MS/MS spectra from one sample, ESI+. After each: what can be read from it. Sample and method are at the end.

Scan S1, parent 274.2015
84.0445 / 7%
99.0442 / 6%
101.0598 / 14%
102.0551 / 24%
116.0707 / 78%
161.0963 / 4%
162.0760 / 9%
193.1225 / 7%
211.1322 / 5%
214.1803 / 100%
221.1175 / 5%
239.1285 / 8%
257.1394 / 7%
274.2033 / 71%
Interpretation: Losses from the precursor: C2H4O2 to 214.1803. Ranked ion formulas (unconfirmed): C14H28NO4+, score 0.72. Assuming C14H28NO4+: assigned ions: 214.1803 C12H24NO2+, 211.1322 C12H19O3+, 193.1225 C12H17O2+, 162.0760 C6H12NO4+, 161.0963 C11H13O+, 116.0707 C5H10NO2+, 102.0551 C4H8NO2+, 101.0598 C5H9O2+, 99.0442 C5H7O2+, 84.0445 C4H6NO+. Retention time: 5.3 min.

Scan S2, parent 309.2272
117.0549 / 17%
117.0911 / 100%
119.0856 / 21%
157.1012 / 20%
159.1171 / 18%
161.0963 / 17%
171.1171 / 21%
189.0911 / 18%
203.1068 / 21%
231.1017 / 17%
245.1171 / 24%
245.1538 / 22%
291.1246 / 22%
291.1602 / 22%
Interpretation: C15H33O6+; most likely C15H32O6 as [M+H]+. No structure assigned. Retention time: 5.4 min.

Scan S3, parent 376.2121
91.0543 / 2% C7H7+
93.0699 / 3% C7H9+
95.0490 / 2% C6H7O+
107.0853 / 4% C8H11+
109.0645 / 3% C7H9O+
125.0961 / 2% C8H13O+
153.0907 / 3% C9H13O2+
206.1177 / 13% C12H16NO2+
295.1175 / 4%
323.1481 / 2%
332.2257 / 5%
341.1227 / 3%
358.2011 / 9% C21H28NO4+
376.2108 / 100% precursor
Interpretation: C21H30NO5+; most likely C21H29NO5 as [M+H]+. No structure assigned. A better scan would help confirm this. Confidence 0.71. Retention time: 5.0 min.

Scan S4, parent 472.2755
117.0546 / 100% C5H9O3+
161.0810 / 11% C7H13O4+
472.2785 / 13% precursor
Interpretation: C20H42NO11+; most likely C20H38O11 as [M+NH4]+. No structure assigned. A better scan would help confirm this. Confidence 0.86. Retention time: 5.2 min.
Candidates for C20H38O11 [M+NH4]+, with the chance of each: CCOC(=O)CCOCCOCCOCCOCCOCCOCCOCC(=O)OC (11%); COC(=O)COCCOCCOCCOCCOCCOCCOCCOCC(C)=O (in silico) (4%); COC(=O)CCCOCCOCCOCCOCCOCCOCCOCC(=O)OC (in silico) (3%); none of these (82%)

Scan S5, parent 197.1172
93.0700 / 22% C7H9+
105.0700 / 19% C8H9+
107.0856 / 67% C8H11+
109.0648 / 18% C7H9O+
109.1012 / 50% C8H13+
133.1012 / 46% C10H13+
135.1169 / 48% C10H15+
137.0599 / 20% C8H9O2+
137.0961 / 29% C9H13O+
151.1120 / 22% C10H15O+
155.1067 / 100% C9H15O2+
161.0962 / 33% C11H13O+
179.1068 / 90% C11H15O2+
197.1173 / 87% precursor
Interpretation: Tentatively Loliolide, CC1(C)CC(O)CC2(C)OC(=O)C=C12 (C11H16O3, [M+H]+). Confidence 0.54. Retention time: 5.3 min.
Candidates for C11H16O3 [M+H]+, with the chance of each: Loliolide, CC1(C)CC(O)CC2(C)OC(=O)C=C12 (54%); 2-acetyl-4,4,6-trimethylcyclohexane-1,3-dione, CC(=O)C1C(=O)C(C)CC(C)(C)C1=O (3%); none of these (43%)

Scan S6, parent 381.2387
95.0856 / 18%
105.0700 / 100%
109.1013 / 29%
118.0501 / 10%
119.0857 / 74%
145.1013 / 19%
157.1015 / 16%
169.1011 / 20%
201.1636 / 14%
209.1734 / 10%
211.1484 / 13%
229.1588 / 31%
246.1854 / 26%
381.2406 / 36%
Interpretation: Ranked ion formulas (unconfirmed): C20H33N2O5+, score 0.64. Top candidate: [M+H]+ of C20H32N2O5. Assuming C20H33N2O5+: assigned ions: 246.1854 C16H24NO+, 229.1588 C16H21O+, 201.1636 C15H21+, 169.1011 C13H13+, 157.1015 C12H13+, 145.1013 C11H13+, 119.0857 C9H11+, 118.0501 C4H8NO3+, 109.1013 C8H13+, 105.0700 C8H9+, 95.0856 C7H11+. Retention time: 5.4 min.

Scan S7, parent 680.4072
87.0443 / 9% C4H7O2+
89.0598 / 40% C4H9O2+
117.0548 / 100% C5H9O3+
133.0859 / 15% C6H13O3+
161.0807 / 4% C7H13O4+
171.8336 / 5%
258.9694 / 5%
275.7708 / 4%
323.3684 / 5% C23H47+
448.8368 / 6%
470.3971 / 5%
Interpretation: Tentatively COC(=O)COCCOCCOCCOCCOCCOCCOCCOCCOCCOCCOCCOCCOCCO (C29H58O16, [M+NH4]+). Class: Carboxylic acids and derivatives. Confidence 0.68. Retention time: 5.4 min.
Candidates for C29H58O16 [M+NH4]+, with the chance of each: COC(=O)COCCOCCOCCOCCOCCOCCOCCOCCOCCOCCOCCOCCOCCO (68%); O=C(O)CCOCCOCCOCCOCCOCCOCCOCCOCCOCCOCCOCCOCCOCCO (3%); none of these (29%)

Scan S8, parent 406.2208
89.0599 / 100% C4H9O2+
95.0493 / 16% C6H7O+
107.0259 / 94% C4H8ClO+
107.0854 / 17% C8H11+
125.0594 / 18% C7H9O2+
131.0856 / 18% C10H11+
133.0860 / 76% C6H13O3+
151.0523 / 77% C6H12ClO2+
153.0550 / 17%
163.0755 / 17% C10H11O2+
195.0788 / 34% C8H16ClO3+
388.1812 / 18%
389.1984 / 16%
406.2226 / 100% precursor
Interpretation: Tentatively OCCOCCOCCOCCOCCOCCOCCOCCCl (C16H33ClO8, [M+NH4]+). Class: Organooxygen compounds. A better scan would help confirm this. Confidence 0.62. Retention time: 5.1 min.
Candidates for C16H33ClO8 [M+NH4]+, with the chance of each: OCCOCCOCCOCCOCCOCCOCCOCCCl (62%); none of these (38%)

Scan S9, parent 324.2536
201.1122 / 40%
246.2215 / 5% C17H28N+
264.2326 / 9% C17H30NO+
274.2166 / 11% C18H28NO+
289.1663 / 12%
292.2273 / 100% C18H30NO2+
306.1346 / 5%
324.2535 / 22% precursor
Interpretation: Tentative composition C19H34NO3+. Confidence 0.75. Retention time: 5.3 min.

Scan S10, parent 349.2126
147.0918 / 36% C9H11N2+
281.1499 / 100% C14H21N2O4+
331.1564 / 4%
349.2129 / 85% precursor
Interpretation: Tentative composition C19H29N2O4+. Confidence 0.58. Retention time: 5.4 min.

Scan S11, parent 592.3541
87.0442 / 7% C4H7O2+
89.0598 / 46% C4H9O2+ (piece *CCOCCO)
117.0547 / 100% C5H9O3+
133.0860 / 16% C6H13O3+ (piece *CCOCCOCCO)
161.0809 / 6% C7H13O4+
Interpretation: [M+NH4]+ of C25H50O14, probably COC(=O)COCCOCCOCCOCCOCCOCCOCCOCCOCCOCCOCCO. Class: Carboxylic acids and derivatives. Confidence 0.74. Retention time: 5.1 min.
Candidates for C25H50O14 [M+NH4]+, with the chance of each: COC(=O)COCCOCCOCCOCCOCCOCCOCCOCCOCCOCCOCCO (74%); none of these (26%)

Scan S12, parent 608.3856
87.0442 / 100% C4H7O2+
89.0599 / 36% C4H9O2+ (piece *CCOCCO)
95.0493 / 10% C6H7O+
103.0387 / 4% C4H7O3+
113.0595 / 26% C6H9O2+
117.0546 / 10% C5H9O3+
133.0860 / 12% C6H13O3+ (piece *CCOCCOCCO)
369.1204 / 4%
Interpretation: [M+NH4]+ of C26H54O14, probably HO-PEG13-OH, OCCOCCOCCOCCOCCOCCOCCOCCOCCOCCOCCOCCOCCO. Class: Organooxygen compounds. Confidence 0.77. Retention time: 5.2 min.
Candidates for C26H54O14 [M+NH4]+, with the chance of each: HO-PEG13-OH, OCCOCCOCCOCCOCCOCCOCCOCCOCCOCCOCCOCCOCCO (77%); none of these (23%)

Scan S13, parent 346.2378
191.1071 / 2% C12H15O2+
214.1590 / 2% C15H20N+
219.1020 / 2% C13H15O3+
229.1826 / 4% C16H23N+•
233.1172 / 2% C14H17O3+
251.0918 / 2%
265.1074 / 4%
265.1425 / 2%
283.1168 / 3%
286.2169 / 11% C19H28NO+
293.1380 / 4%
311.1123 / 4%
311.1481 / 3%
346.2381 / 100% precursor
Interpretation: Tentative composition C21H32NO3+. Confidence 0.72. Retention time: 5.1 min.

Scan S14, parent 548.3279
87.0442 / 6% C4H7O2+
89.0598 / 42% C4H9O2+ (piece *CCOCCO)
117.0547 / 100% C5H9O3+
133.0860 / 18% C6H13O3+ (piece *CCOCCOCCO)
161.0809 / 6% C7H13O4+
Interpretation: [M+NH4]+ of C23H46O13, probably COC(=O)COCCOCCOCCOCCOCCOCCOCCOCCOCCOCCO. Class: Carboxylic acids and derivatives. Confidence 0.73. Retention time: 5.0 min.
Candidates for C23H46O13 [M+NH4]+, with the chance of each: COC(=O)COCCOCCOCCOCCOCCOCCOCCOCCOCCOCCO (73%); O=C(O)CCOCCOCCOCCOCCOCCOCCOCCOCCOCCOCCO (4%); none of these (23%)

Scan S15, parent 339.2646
81.0701 / 68% C6H9+
99.0806 / 35% C6H11O+
109.0649 / 64% C7H9O+
114.0915 / 34% C6H12NO+
117.0547 / 19% C5H9O3+
131.1180 / 25% C6H15N2O+
141.0910 / 100% C8H13O2+
145.1011 / 20% C11H13+
173.0966 / 19% C12H13O+
215.1068 / 19%
271.2014 / 23% C14H27N2O3+
275.1283 / 24%
321.1325 / 23%
339.2664 / 65% precursor
Interpretation: Tentative composition C19H35N2O3+. Confidence 0.72. Retention time: 5.3 min.

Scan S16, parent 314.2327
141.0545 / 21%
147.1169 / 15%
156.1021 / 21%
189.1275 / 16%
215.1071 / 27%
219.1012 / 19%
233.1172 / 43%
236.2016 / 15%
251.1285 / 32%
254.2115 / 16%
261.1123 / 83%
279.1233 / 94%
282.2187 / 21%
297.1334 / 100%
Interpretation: Tentative composition C17H32NO4+. Retention time: 5.2 min.

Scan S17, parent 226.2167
90.0914 / 33% C4H12NO+
91.0543 / 100% C7H7+
102.0914 / 5% C5H12NO+
124.0759 / 4%
134.0964 / 29%
152.0706 / 4%
156.1385 / 10% C9H18NO+
158.1542 / 28% C9H20NO+
166.0872 / 5%
181.1013 / 22%
194.0809 / 8%
208.1325 / 5%
226.2168 / 43% precursor
Interpretation: Tentative composition C14H28NO+. The call may need more than this one scan. Confidence 0.77. Retention time: 5.0 min.

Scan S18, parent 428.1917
89.0599 / 52% C4H9O2+
99.0443 / 38% C5H7O2+
109.0650 / 35% C7H9O+
117.0547 / 50% C5H9O3+
119.0856 / 34% C9H11+
135.0810 / 58% C9H11O+
173.0813 / 97% C8H13O4+
173.1173 / 100% C9H17O3+
315.1225 / 38% C18H19O5+
333.1339 / 34% C18H21O6+
347.1470 / 57%
351.1439 / 34% C18H23O7+
375.1439 / 48% C20H23O7+
393.1531 / 62%
Interpretation: Tentative composition C20H30NO9+. Confidence 0.81. Retention time: 5.3 min.

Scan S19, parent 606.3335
87.0442 / 30% C4H7O2+
89.0599 / 14% C4H9O2+
103.0391 / 65% C4H7O3+
117.0547 / 100% C5H9O3+ (piece *CCOCC(=O)OC)
133.0861 / 7% C6H13O3+
161.0809 / 7% C7H13O4+ (piece *CCOCCOCC(=O)OC)
Interpretation: [M+NH4]+ of C25H48O15, probably COC(=O)COCCOCCOCCOCCOCCOCCOCCOCCOCCOCCOCC(=O)O. Class: Carboxylic acids and derivatives. Confidence 0.71. Retention time: 5.2 min.
Candidates for C25H48O15 [M+NH4]+, with the chance of each: COC(=O)COCCOCCOCCOCCOCCOCCOCCOCCOCCOCCOCC(=O)O (71%); none of these (29%)

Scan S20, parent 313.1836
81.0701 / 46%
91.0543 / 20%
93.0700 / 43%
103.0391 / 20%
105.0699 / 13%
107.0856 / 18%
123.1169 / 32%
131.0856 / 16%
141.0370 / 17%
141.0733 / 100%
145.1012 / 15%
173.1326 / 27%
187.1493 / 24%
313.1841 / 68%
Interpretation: Ranked ion formulas (unconfirmed): C17H29O3S+, score 0.81. Assuming C17H29O3S+: assigned ions: 173.1326 C13H17+, 145.1012 C11H13+, 141.0733 C8H13S+, 141.0370 C7H9OS+, 131.0856 C10H11+, 123.1169 C9H15+, 107.0856 C8H11+, 105.0699 C8H9+, 103.0391 C4H7O3+, 93.0700 C7H9+, 91.0543 C7H7+, 81.0701 C6H9+. Retention time: 5.1 min.

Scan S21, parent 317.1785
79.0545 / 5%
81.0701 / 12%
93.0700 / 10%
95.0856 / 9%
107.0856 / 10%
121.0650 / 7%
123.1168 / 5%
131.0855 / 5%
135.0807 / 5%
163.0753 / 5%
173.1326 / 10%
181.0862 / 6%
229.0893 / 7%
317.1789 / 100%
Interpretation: Small ions: 173.1326 C13H17+, 131.0855 C10H11+, 123.1168 C9H15+, 107.0856 C8H11+, 95.0856 C7H11+, 93.0700 C7H9+, 81.0701 C6H9+, 79.0545 C6H7+. Ranked ion formulas (unconfirmed): C16H29O4S+, score 0.48. Retention time: 5.0 min.

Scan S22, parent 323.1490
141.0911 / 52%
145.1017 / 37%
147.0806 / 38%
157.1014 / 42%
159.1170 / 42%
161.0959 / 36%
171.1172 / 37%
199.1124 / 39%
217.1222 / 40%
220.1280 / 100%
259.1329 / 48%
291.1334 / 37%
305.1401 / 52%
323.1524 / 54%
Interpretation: Losses from the precursor: CH2O2 + H2O to 259.1329, C6H10O5 to 161.0959. Small ions: 171.1172 C13H15+, 161.0959 C11H13O+, 159.1170 C12H15+, 157.1014 C12H13+, 145.1017 C11H13+, 141.0911 C8H13O2+. Retention time: 5.4 min.

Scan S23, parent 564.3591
87.0442 / 100% C4H7O2+
89.0598 / 31% C4H9O2+ (piece *CCOCCO)
95.0492 / 9% C6H7O+
113.0597 / 24% C6H9O2+
131.0703 / 7% C6H11O3+
133.0860 / 10% C6H13O3+ (piece *CCOCCOCCO)
Interpretation: [M+NH4]+ of C24H50O13, probably dodecaethylene glycol, OCCOCCOCCOCCOCCOCCOCCOCCOCCOCCOCCOCCO. Class: Organooxygen compounds. Confidence 0.86. Retention time: 5.1 min.
Candidates for C24H50O13 [M+NH4]+, with the chance of each: dodecaethylene glycol, OCCOCCOCCOCCOCCOCCOCCOCCOCCOCCOCCOCCO (86%); none of these (14%)

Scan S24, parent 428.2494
95.0495 / 5% C6H7O+
97.0649 / 9% C6H9O+
115.0753 / 6% C6H11O2+
117.0547 / 100% C5H9O3+
125.0599 / 13% C7H9O2+
129.0910 / 11% C7H13O2+
157.0862 / 9% C8H13O3+
161.0811 / 8% C7H13O4+
315.1230 / 5%
329.1392 / 5%
347.1477 / 7%
375.1448 / 7%
393.1551 / 15%
428.2487 / 20% precursor
Interpretation: Tentative composition C18H38NO10+. A better scan would help confirm this. Confidence 0.74. Retention time: 5.0 min.

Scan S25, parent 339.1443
109.0649 / 16% C7H9O+
133.1015 / 14% C10H13+
136.0757 / 23%
145.1013 / 20% C11H13+
159.1170 / 18% C12H15+
164.0707 / 100%
173.0962 / 20% C12H13O+
182.0814 / 52%
201.0912 / 15% C13H13O2+
215.1068 / 18% C14H15O2+
275.1281 / 22% C16H19O4+
303.1230 / 19% C17H19O5+
303.1591 / 16%
321.1341 / 18% C17H21O6+
Interpretation: C17H23O7+; most likely C17H22O7 as [M+H]+. No structure assigned. Confidence 0.78. Retention time: 5.4 min.

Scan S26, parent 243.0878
97.0649 / 3%
109.0649 / 2%
109.1012 / 3%
119.0856 / 4% C9H11+
123.0805 / 3%
155.1068 / 4%
165.0912 / 3%
172.0870 / 23% C10H10N3+
179.1067 / 3%
183.1015 / 3%
198.0662 / 4% C11H8N3O+
200.0820 / 4% C11H10N3O+
216.0770 / 15% C11H10N3O2+
243.0878 / 100% precursor
Interpretation: Likely lumichrome, Cc1cc2nc3[nH]c(=O)[nH]c(=O)c3nc2cc1C or a close isomer (C12H10N4O2, [M+H]+). Confidence 0.87. Retention time: 5.3 min.

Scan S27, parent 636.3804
87.0442 / 8% C4H7O2+
89.0598 / 38% C4H9O2+ (piece *CCOCCO)
117.0547 / 100% C5H9O3+
133.0859 / 15% C6H13O3+ (piece *CCOCCOCCO)
161.0812 / 4% C7H13O4+
Interpretation: [M+NH4]+ of C27H54O15, probably COC(=O)COCCOCCOCCOCCOCCOCCOCCOCCOCCOCCOCCOCCO. Class: Carboxylic acids and derivatives. Confidence 0.73. Retention time: 5.3 min.
Candidates for C27H54O15 [M+NH4]+, with the chance of each: COC(=O)COCCOCCOCCOCCOCCOCCOCCOCCOCCOCCOCCOCCO (73%); O=C(O)CCOCCOCCOCCOCCOCCOCCOCCOCCOCCOCCOCCOCCO (6%); none of these (21%)

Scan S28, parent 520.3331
87.0442 / 100% C4H7O2+
89.0598 / 28% C4H9O2+ (piece *CCOCCO)
95.0491 / 7% C6H7O+
113.0598 / 21% C6H9O2+
131.0702 / 8% C6H11O3+
133.0860 / 12% C6H13O3+ (piece *CCOCCOCCO)
Interpretation: [M+NH4]+ of C22H46O12, probably undecaethylene glycol, OCCOCCOCCOCCOCCOCCOCCOCCOCCOCCOCCO. Class: Organooxygen compounds. Confidence 0.71. Retention time: 4.9 min.
Candidates for C22H46O12 [M+NH4]+, with the chance of each: undecaethylene glycol, OCCOCCOCCOCCOCCOCCOCCOCCOCCOCCOCCO (71%); none of these (29%)

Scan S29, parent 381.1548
95.0856 / 17% C7H11+
105.0700 / 100% C8H9+
109.1013 / 29% C8H13+
118.0498 / 7%
119.0857 / 71% C9H11+
131.0857 / 9% C10H11+
145.1013 / 20% C11H13+
169.1012 / 16% C13H13+
183.1172 / 9% C14H15+
201.1638 / 13% C15H21+
209.1731 / 12%
211.1483 / 15% C16H19+
229.1590 / 35% C16H21O+
246.1857 / 27%
Interpretation: C19H25O8+; most likely C19H24O8 as [M+H]+. No structure assigned. Confidence 0.87. Retention time: 5.4 min.

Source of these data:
Source given for the study: environmental samples
Instrument: Q Exactive
Study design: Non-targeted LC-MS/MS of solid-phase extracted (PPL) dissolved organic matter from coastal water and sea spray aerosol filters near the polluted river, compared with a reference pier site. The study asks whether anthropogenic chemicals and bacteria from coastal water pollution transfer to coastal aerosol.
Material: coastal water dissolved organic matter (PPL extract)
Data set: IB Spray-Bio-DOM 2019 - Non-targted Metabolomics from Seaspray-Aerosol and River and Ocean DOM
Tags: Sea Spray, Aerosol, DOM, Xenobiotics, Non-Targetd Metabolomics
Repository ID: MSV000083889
